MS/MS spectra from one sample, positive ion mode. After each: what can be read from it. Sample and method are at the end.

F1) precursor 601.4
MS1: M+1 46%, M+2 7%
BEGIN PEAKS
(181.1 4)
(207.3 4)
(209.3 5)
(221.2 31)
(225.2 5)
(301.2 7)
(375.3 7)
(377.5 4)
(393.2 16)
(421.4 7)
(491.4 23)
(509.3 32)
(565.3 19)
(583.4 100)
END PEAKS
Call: Ion formula probably C40H57O4+. The call may need more than this one scan. tR 45.6 min. Energy setting: 35.

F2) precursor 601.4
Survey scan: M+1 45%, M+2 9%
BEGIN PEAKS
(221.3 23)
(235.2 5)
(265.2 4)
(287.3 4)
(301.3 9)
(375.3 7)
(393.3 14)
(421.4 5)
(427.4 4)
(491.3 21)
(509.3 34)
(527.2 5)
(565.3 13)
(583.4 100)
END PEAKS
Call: Ion formula probably C40H57O4+. The call may need more than this one scan. tR 45.6 min. Energy setting: 35.

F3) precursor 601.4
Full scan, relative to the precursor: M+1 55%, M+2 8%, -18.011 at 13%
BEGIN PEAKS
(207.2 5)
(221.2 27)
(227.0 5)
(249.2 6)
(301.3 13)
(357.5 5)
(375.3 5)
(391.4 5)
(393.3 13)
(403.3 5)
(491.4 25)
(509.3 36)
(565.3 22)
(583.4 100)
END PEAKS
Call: Ion formula probably C40H57O4+. The call may need more than this one scan. tR 45.7 min. Energy setting: 35.

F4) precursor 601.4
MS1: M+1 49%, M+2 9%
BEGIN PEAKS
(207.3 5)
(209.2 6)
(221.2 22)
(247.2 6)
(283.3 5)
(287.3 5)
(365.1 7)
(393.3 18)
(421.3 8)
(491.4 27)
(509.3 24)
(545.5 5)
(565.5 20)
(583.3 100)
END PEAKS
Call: Ion formula probably C40H57O4+. The call may need more than this one scan. tR 45.7 min. Energy setting: 35.

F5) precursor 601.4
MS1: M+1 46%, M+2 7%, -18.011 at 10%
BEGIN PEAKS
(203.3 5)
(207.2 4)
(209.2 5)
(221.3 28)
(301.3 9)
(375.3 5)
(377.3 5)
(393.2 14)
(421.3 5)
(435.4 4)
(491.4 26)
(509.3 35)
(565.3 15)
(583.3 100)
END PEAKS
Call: Ion formula probably C40H57O4+. The call may need more than this one scan. tR 45.7 min. Energy setting: 35.

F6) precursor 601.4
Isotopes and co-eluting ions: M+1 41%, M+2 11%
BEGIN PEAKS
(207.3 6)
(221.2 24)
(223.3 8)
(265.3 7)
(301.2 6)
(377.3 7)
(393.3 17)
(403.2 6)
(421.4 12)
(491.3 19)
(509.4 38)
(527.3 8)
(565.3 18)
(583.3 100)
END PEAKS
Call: Ion formula probably C40H57O4+. The call may need more than this one scan. tR 45.8 min. Energy setting: 35.

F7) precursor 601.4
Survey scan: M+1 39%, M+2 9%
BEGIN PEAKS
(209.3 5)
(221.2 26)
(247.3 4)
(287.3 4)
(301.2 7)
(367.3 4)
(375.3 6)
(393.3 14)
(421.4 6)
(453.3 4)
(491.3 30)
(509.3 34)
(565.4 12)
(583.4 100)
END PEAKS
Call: Ion formula probably C40H57O4+. The call may need more than this one scan. tR 46.3 min. Energy setting: 35.

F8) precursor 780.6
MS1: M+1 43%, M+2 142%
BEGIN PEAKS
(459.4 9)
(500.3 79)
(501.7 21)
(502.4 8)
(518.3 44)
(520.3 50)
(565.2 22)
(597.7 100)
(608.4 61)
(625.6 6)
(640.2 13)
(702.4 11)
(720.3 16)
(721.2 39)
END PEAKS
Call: Ion formula probably C44H79NO8P+. The call may need more than this one scan. tR 46.5 min. Energy setting: 35.

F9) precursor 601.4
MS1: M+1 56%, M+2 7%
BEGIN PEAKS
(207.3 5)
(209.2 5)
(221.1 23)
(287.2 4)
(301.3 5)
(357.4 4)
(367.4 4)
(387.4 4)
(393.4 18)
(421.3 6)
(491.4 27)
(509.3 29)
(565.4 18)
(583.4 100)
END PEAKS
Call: Ion formula probably C40H57O4+. The call may need more than this one scan. tR 46.6 min. Energy setting: 35.

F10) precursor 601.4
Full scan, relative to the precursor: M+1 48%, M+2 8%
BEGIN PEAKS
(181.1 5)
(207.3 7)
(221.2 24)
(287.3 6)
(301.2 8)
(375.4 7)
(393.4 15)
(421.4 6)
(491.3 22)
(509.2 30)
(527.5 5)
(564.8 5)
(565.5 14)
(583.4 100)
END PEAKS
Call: Ion formula probably C40H57O4+. The call may need more than this one scan. tR 46.6 min. Energy setting: 35.

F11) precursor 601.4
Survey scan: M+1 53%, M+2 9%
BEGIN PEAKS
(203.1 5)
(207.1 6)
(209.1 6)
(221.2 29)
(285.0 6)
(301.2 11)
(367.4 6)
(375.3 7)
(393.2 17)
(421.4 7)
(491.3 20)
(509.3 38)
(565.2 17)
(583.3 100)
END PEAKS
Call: Ion formula probably C40H57O4+. The call may need more than this one scan. tR 46.6 min. Energy setting: 35.

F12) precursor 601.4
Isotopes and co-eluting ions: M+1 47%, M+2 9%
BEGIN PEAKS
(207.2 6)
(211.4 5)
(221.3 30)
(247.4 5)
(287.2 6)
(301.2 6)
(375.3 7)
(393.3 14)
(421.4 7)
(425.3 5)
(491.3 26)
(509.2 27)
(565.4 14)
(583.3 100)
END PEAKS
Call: Ion formula probably C40H57O4+. The call may need more than this one scan. tR 46.7 min. Energy setting: 35.

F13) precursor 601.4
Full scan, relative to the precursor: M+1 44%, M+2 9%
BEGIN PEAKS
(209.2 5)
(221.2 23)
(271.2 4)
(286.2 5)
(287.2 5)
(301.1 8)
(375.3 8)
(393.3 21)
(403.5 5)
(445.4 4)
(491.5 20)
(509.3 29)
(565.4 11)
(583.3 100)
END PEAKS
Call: Ion formula probably C40H57O4+. The call may need more than this one scan. tR 46.7 min. Energy setting: 35.

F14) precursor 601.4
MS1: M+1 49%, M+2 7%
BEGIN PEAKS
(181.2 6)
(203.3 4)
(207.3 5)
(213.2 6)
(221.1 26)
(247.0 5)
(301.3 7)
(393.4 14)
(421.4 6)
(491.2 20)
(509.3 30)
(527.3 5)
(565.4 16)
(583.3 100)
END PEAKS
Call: Ion formula probably C40H57O4+. The call may need more than this one scan. tR 46.8 min. Energy setting: 35.

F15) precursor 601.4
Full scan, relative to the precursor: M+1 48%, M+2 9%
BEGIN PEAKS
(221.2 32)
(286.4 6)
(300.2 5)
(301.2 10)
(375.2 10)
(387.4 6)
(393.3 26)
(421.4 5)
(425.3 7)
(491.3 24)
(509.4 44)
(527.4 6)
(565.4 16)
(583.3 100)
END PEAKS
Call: Ion formula probably C40H57O4+. The call may need more than this one scan. tR 46.8 min. Energy setting: 35.

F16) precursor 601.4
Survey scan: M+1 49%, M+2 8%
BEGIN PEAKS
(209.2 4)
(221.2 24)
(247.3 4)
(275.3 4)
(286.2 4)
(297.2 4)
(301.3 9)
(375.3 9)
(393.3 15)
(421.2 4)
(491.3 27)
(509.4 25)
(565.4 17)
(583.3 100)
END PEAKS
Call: Ion formula probably C40H57O4+. The call may need more than this one scan. tR 46.8 min. Energy setting: 35.

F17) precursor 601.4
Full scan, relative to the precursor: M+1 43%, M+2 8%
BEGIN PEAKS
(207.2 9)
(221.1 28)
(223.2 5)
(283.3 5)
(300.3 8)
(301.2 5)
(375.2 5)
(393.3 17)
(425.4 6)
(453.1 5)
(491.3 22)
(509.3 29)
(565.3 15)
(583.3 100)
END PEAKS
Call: Ion formula probably C40H57O4+. The call may need more than this one scan. tR 46.9 min. Energy setting: 35.

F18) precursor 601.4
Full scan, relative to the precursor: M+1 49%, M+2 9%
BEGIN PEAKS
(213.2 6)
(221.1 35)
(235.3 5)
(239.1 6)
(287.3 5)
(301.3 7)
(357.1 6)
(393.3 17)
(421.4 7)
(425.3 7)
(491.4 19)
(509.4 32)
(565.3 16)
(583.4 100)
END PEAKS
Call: Ion formula probably C40H57O4+. The call may need more than this one scan. tR 46.9 min. Energy setting: 35.

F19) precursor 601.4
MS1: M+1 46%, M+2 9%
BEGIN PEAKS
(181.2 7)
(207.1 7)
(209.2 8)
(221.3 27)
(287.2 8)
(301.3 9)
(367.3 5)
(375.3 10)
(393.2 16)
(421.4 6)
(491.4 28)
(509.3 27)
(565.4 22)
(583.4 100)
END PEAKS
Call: Ion formula probably C40H57O4+. The call may need more than this one scan. tR 46.9 min. Energy setting: 35.

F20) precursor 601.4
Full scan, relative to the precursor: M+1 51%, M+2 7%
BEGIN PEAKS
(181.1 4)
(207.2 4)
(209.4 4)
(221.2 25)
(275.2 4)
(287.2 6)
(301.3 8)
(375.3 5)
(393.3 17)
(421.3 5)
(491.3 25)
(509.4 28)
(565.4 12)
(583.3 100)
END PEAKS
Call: Ion formula probably C40H57O4+. The call may need more than this one scan. tR 47.0 min. Energy setting: 35.

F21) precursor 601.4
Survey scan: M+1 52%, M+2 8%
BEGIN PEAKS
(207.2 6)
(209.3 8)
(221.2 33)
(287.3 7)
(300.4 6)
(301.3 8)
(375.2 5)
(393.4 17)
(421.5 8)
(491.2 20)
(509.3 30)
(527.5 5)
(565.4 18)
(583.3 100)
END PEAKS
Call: Ion formula probably C40H57O4+. The call may need more than this one scan. tR 47.0 min. Energy setting: 35.

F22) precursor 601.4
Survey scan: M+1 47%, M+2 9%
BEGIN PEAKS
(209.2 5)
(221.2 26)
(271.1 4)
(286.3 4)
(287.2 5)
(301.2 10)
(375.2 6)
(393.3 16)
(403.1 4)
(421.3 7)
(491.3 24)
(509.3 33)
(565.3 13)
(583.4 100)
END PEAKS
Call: Ion formula probably C40H57O4+. The call may need more than this one scan. tR 47.0 min. Energy setting: 35.

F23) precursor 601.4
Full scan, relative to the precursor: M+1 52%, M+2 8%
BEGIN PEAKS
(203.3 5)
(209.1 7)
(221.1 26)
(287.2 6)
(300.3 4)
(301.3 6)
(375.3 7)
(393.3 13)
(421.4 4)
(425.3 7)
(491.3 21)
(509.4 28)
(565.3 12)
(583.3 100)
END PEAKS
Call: Ion formula probably C40H57O4+. The call may need more than this one scan. tR 47.1 min. Energy setting: 35.

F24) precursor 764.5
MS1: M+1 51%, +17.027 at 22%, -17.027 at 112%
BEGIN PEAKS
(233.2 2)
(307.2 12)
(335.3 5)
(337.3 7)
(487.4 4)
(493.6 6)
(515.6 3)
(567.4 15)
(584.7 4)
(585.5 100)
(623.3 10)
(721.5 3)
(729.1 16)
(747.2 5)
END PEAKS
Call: Ion formula probably C43H75NO8P+. The call may need more than this one scan. tR 47.8 min. Energy setting: 35.

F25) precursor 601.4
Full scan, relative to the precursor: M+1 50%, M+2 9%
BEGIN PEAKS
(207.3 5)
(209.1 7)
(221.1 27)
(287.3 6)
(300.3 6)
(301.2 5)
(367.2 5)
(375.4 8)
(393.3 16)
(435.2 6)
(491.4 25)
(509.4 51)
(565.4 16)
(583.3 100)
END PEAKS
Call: Ion formula probably C40H57O4+. The call may need more than this one scan. tR 48.3 min. Energy setting: 35.

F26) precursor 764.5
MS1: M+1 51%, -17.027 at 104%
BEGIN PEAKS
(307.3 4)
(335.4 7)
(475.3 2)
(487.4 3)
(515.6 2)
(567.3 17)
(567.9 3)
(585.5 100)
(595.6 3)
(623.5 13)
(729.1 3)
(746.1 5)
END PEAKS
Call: Ion formula probably C43H75NO8P+. The call may need more than this one scan. tR 48.5 min. Energy setting: 35.

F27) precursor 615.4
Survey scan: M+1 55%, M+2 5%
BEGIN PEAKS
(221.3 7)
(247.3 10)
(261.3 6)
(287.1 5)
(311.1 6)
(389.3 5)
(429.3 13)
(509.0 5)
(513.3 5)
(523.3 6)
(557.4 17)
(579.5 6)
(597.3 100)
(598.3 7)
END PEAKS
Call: Ion formula probably C40H55O5+. The call may need more than this one scan. tR 49.8 min. Energy setting: 35.

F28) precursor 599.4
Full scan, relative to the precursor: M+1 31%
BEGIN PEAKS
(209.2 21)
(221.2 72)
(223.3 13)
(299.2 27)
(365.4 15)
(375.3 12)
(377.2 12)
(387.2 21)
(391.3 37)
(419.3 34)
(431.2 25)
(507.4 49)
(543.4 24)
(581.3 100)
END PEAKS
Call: Ion formula probably C40H55O4+. The call may need more than this one scan. tR 53.0 min. Energy setting: 35.

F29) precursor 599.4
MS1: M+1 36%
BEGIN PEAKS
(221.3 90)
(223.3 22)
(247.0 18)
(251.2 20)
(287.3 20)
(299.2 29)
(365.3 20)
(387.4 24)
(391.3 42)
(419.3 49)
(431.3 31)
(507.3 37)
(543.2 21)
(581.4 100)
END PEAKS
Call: Ion formula probably C40H55O4+. The call may need more than this one scan. tR 53.0 min. Energy setting: 35.

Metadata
Organism listed for the study: Spinacia oleracea
MS platform: LTQ-FT (Thermo Fisher Scientific)
Sample: cultivar: Wasesaradaakari; tissue: leaf; organism: Spinacia oleracea
Study: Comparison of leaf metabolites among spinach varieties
